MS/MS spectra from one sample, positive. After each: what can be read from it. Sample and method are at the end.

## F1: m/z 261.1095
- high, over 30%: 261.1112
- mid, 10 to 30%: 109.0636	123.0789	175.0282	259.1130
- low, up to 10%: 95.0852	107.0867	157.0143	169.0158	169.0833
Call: Best ion formula, uncertain: C13H18NaO4+. This scan alone may not settle the call. Observed at 5.0 min.

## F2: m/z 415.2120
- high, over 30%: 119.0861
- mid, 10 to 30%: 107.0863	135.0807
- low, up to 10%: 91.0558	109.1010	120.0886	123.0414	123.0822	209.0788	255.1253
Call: Best ion formula, uncertain: C24H31O6+. This scan alone may not settle the call. Confidence 0.75. Observed at 6.3 min.
Peaks: 91.0558 C7H7+; 107.0863 C8H11+; 109.1010 C8H13+; 119.0861 C9H11+; 135.0807 C9H11O+

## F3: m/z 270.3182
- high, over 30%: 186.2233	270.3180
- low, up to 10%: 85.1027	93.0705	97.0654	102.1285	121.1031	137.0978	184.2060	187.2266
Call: Best ion formula, uncertain: C18H40N+. This scan alone may not settle the call. Confidence 0.82. Observed at 6.7 min.
Peaks: 85.1027 C6H13+ (C12H27N lost); 102.1285 C6H16N+ (C12H24 lost); 184.2060 C12H26N+ (C6H14 lost); 186.2233 C12H28N+ (C6H12 lost); 270.3180 C18H40N+ precursor

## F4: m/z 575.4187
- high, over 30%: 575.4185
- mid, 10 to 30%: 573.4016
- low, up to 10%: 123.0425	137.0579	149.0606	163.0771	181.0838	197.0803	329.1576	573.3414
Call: Not annotated. Observed at 7.6 min.

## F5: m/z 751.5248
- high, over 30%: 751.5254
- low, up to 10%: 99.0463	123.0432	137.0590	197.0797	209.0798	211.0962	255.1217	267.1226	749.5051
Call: Best ion formula, uncertain: C37H76NaO13+. This ion alone may not settle the call. Confidence 0.59. Observed at 7.6 min.

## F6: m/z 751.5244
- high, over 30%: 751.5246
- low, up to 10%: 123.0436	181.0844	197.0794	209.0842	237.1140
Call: Best ion formula, uncertain: C37H76NaO13+. This ion alone may not settle the call. Confidence 0.53. Observed at 7.7 min.

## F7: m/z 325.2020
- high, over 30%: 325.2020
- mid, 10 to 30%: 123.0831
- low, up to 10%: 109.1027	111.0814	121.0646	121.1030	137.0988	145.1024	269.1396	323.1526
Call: Best ion formula, uncertain: C18H29O5+. This scan alone may not settle the call. Observed at 7.8 min.

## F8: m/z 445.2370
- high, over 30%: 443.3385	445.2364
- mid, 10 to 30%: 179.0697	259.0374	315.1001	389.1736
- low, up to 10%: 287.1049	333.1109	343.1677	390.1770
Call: Best ion formula, uncertain: C20H39NaO7P+. This scan alone may not settle the call. Some main peaks are unassigned, so the spectrum may be mixed. Observed at 7.9 min.

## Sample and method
Mass spectrometer: maXis
Study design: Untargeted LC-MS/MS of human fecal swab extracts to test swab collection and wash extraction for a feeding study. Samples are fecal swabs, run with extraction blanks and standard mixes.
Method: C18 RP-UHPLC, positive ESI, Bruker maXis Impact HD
Run type: blank
Project: feeding study
Keywords: human, fecal, swab wash test
